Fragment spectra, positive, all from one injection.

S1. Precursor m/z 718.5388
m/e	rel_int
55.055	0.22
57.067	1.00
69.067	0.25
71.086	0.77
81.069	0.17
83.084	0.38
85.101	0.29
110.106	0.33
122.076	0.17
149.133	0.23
Composition C39H77NO8P+; not identified further. Much of the strong signal is not assigned to this ion. RT 26.4 min.

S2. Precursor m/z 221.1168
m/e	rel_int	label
55.015	0.06
81.068	0.09
128.066	0.09
133.101	0.21	C10H13+ (loss of C3H4O3)
137.057	0.18
161.095	1.00	C11H13O+ (loss of C2H4O2)
165.053	0.34
175.113	0.06
179.100	0.18
221.115	0.35	C13H17O3+ (precursor)
Likely formula C13H16O3 ([M+H]+, ion C13H17O3+). A better scan would help confirm this. RT 26.8 min.

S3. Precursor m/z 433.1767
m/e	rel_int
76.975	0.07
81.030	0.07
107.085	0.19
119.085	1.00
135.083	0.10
Fragments with one fitting formula: 119.085 C9H11+, 107.085 C8H11+. RT 27.0 min.

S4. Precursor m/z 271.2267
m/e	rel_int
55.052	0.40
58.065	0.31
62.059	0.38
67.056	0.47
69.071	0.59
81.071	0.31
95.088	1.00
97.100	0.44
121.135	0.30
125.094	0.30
Ion formula probably C16H31O3+. Much of the strong signal is not assigned to this ion. RT 27.1 min.

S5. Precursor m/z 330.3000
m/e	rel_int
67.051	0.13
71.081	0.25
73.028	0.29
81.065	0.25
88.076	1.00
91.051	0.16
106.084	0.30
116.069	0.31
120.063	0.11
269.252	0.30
Composition C19H40NO3+; not identified further. Much of the strong signal is not assigned to this ion. RT 27.1 min.

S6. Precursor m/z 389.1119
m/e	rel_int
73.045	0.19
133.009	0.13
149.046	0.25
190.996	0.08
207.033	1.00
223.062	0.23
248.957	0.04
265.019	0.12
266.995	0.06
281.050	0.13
Likely siloxane background ion. RT 27.1 min.

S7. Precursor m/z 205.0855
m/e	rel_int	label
57.070	0.10	C4H9+ (loss of C8H4O3)
65.038	0.31	C5H5+ (loss of C7H8O3)
81.064	0.05
95.084	0.09
121.027	0.15
121.098	0.11
149.024	1.00	C8H5O3+ (loss of C4H8)
149.127	0.09
[M+H-H2O]+ of C12H14O4; a weak lead is Monobutyl phthalate, CCCCOC(=O)c1ccccc1C(=O)O or something close to it. A better scan would help confirm this. RT 27.2 min.
Candidates for C12H14O4 [M+H-H2O]+, with the chance of each: 0.40 Monobutyl phthalate, CCCCOC(=O)c1ccccc1C(=O)O; 0.60 other

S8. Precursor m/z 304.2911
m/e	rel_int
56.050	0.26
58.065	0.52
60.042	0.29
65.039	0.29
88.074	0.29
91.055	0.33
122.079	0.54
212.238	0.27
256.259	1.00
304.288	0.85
Fragments with one fitting formula: 91.055 C7H7+, 65.039 C5H5+, 58.065 C3H8N+, 56.050 C3H6N+. Possible markers: 91.055 (benzyl or tropylium). RT 27.3 min.

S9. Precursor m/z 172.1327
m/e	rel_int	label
65.039	0.13	C5H5+ (loss of C4H13NO2)
67.055	0.29	C5H7+ (loss of C4H11NO2)
81.067	0.15
95.079	0.09
109.102	1.00	C8H13+ (loss of CH5NO2)
155.105	0.15	C9H15O2+ (loss of NH3)
Composition C9H18NO2+; not identified further. A better scan would help confirm this. RT 27.6 min.

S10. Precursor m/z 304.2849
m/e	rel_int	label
57.071	0.08
69.069	0.60	C5H9+
71.049	0.19	C4H7O+
88.075	0.37	C4H10NO+
111.117	1.00	C8H15+ (loss of C9H23NO3)
122.077	0.10
152.144	0.06
256.262	0.55	C16H34NO+ (loss of CH4O2)
263.077	0.10
304.283	0.29	C17H38NO3+ (precursor)
[M+H]+ of C17H37NO3; a weak lead is N,N-bis(2-hydroxyethyl)tridecan-1-amine oxide, CCCCCCCCCCCCC[N+]([O-])(CCO)CCO or something close to it. A better scan would help confirm this. RT 27.6 min.
Candidates for C17H37NO3 [M+H]+, with the chance of each: 0.50 N,N-bis(2-hydroxyethyl)tridecan-1-amine oxide, CCCCCCCCCCCCC[N+]([O-])(CCO)CCO; 0.50 other

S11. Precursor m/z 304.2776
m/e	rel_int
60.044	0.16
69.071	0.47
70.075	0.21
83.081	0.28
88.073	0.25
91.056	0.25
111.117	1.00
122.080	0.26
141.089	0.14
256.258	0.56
Fragments with one fitting formula: 60.044 C2H6NO+. RT 27.7 min.

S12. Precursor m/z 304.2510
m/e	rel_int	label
55.054	0.15	C4H7+
57.071	0.04
69.070	0.98	C5H9+
71.048	0.08	C4H7O+
111.116	1.00	C8H15+ (loss of C8H19NO4)
256.264	0.07
Ion formula probably C16H34NO4+. RT 27.8 min.
Candidates for C16H30O4 [M+NH4]+, with the chance of each: 0.41 2,2,4-Trimethyl-1,3-pentadienol diisobutyrate, CC(C)C(=O)OCC(C)(C)C(OC(=O)C(C)C)C(C)C; 0.03 [2,2,4-trimethyl-3-(2-methylpropanoyloxy)pentyl] butanoate, CCCC(=O)OCC(C)(C)C(OC(=O)C(C)C)C(C)C; 0.56 other

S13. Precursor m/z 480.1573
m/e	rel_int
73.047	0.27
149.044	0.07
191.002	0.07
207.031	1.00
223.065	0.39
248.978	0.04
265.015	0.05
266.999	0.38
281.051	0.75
Likely siloxane background ion. RT 27.9 min.

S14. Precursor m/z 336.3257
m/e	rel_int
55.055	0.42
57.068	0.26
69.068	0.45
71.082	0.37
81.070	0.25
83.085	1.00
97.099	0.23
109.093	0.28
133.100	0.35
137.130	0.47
Composition C22H42NO+; not identified further. A better scan would help confirm this. Much of the strong signal is not assigned to this ion. RT 27.9 min.

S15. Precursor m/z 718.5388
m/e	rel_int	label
55.053	0.39	C4H7+
57.069	0.71	C4H9+
69.068	0.79
71.085	0.31	C5H11+
81.069	0.75	C6H9+
83.085	0.36	C6H11+
95.086	1.00	C7H11+
97.099	0.46
109.098	0.55
282.272	0.30
Composition C39H77NO8P+; not identified further. Class: Glycerophospholipids. A better scan would help confirm this. RT 27.9 min.

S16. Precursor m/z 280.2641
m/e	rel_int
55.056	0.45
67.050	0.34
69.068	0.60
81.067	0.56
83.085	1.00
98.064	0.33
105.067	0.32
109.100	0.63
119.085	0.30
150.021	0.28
Tentatively the lipid FA 18:2 amide (C18H33NO, [M+H]+). Much of the strong signal is not assigned to this ion. RT 28.1 min.

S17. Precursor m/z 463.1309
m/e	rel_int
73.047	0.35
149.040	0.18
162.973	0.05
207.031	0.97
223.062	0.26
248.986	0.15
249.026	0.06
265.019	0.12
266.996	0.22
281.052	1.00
Likely siloxane background ion. RT 28.1 min.

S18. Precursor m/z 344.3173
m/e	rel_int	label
57.070	0.08	C4H9+
70.064	0.22	C4H8N+
88.075	1.00	C4H10NO+
89.057	0.07
106.084	0.34
129.060	0.05
226.241	0.05
270.273	0.05
283.263	0.28	C18H35O2+ (loss of C2H7NO)
[M+H]+ of C20H41NO3; a weak lead is N,N-bis(2-hydroxyethyl)hexadecanamide, CCCCCCCCCCCCCCCC(=O)N(CCO)CCO or something close to it. Class: Fatty Acyls. RT 28.2 min.
Candidates for C20H41NO3 [M+H]+, with the chance of each: 0.64 N,N-bis(2-hydroxyethyl)hexadecanamide, CCCCCCCCCCCCCCCC(=O)N(CCO)CCO; 0.04 2-(2-hydroxyethylamino)ethyl hexadecanoate, CCCCCCCCCCCCCCCC(=O)OCCNCCO (in silico); 0.32 other

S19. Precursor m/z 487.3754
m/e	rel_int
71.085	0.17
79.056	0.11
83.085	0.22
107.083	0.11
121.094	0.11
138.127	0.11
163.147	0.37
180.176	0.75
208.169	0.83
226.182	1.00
Fragments with one fitting formula: 163.147 C12H19+, 138.127 C9H16N+, 83.085 C6H11+, 71.085 C5H11+. RT 28.3 min.

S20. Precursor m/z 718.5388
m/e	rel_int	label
57.069	0.50	C4H9+
69.070	0.47	C5H9+
71.084	0.92
81.069	0.59	C6H9+
83.083	0.34
95.085	0.56	C7H11+
97.099	0.30
109.101	1.00	C8H13+
123.114	0.36
577.522	0.35
Likely formula C39H76NO8P ([M+H]+, ion C39H77NO8P+). A better scan would help confirm this. RT 28.4 min.

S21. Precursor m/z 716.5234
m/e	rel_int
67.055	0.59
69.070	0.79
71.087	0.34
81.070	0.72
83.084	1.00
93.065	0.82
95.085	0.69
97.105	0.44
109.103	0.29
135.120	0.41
Composition C39H75NO8P+; not identified further. RT 28.5 min.

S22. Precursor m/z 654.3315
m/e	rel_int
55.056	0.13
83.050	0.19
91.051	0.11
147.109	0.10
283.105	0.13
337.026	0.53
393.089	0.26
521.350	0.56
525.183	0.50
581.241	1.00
Ion formula probably C33H54NO8P2+. This ion alone may not settle the call. RT 28.6 min.

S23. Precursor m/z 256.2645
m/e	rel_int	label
57.070	0.21	C4H9+ (loss of C12H25NO)
71.049	0.05	C4H7O+ (loss of C12H27N)
71.084	0.07
83.083	0.05
88.074	0.16
102.089	0.10
116.107	0.16	C6H14NO+ (loss of C10H20)
142.119	0.04
172.169	0.05	C10H22NO+ (loss of C6H12)
256.263	1.00	C16H34NO+ (precursor)
[M+H]+ of C16H33NO; a weak lead is Palmitamide, CCCCCCCCCCCCCCCC(N)=O or something close to it. A better scan would help confirm this. RT 28.9 min.
Candidates for C16H33NO [M+H]+, with the chance of each: 0.60 Palmitamide, CCCCCCCCCCCCCCCC(N)=O; 0.40 other

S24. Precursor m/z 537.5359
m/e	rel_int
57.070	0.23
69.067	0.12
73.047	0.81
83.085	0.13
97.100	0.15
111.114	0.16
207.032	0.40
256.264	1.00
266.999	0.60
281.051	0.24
Ion formula probably C34H69N2O2+. A better scan would help confirm this. RT 28.9 min.

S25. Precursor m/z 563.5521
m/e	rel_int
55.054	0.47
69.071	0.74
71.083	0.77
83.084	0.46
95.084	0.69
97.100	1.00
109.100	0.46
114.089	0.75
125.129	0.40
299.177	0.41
Ion formula probably C36H71N2O2+. RT 29.1 min.

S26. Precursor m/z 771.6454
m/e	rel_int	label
55.054	1.00	C4H7+
67.055	0.21
69.069	0.29	C5H9+
72.041	0.20
81.072	0.74
83.085	0.48	C6H11+
95.084	0.50	C7H11+
97.101	0.36	C7H13+
109.101	0.88	C8H13+
168.074	0.26
Likely formula C44H83NO8 ([M+NH4]+, ion C44H87N2O8+). A better scan would help confirm this. RT 29.5 min.

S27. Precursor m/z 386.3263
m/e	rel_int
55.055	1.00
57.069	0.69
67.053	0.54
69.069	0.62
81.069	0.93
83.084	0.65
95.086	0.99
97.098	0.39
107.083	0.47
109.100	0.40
Ion formula probably C22H44NO4+. A better scan would help confirm this. RT 29.6 min.

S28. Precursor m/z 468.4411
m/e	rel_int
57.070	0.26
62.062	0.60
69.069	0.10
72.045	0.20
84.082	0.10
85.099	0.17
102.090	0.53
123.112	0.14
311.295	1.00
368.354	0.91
Ion formula probably C29H58NO3+. A better scan would help confirm this. RT 31.4 min.

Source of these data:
Sample origin: Vibrio cholerae
Acquired on: 6530A Q-TOF LC/MS
Medium: Lysogeny Broth
Strain: O1 El Tor A1552 smooth variant
Data set: Vibrio cholerae in planktonic and biofilm growth modes exposed to Ag nanoparticles
MassIVE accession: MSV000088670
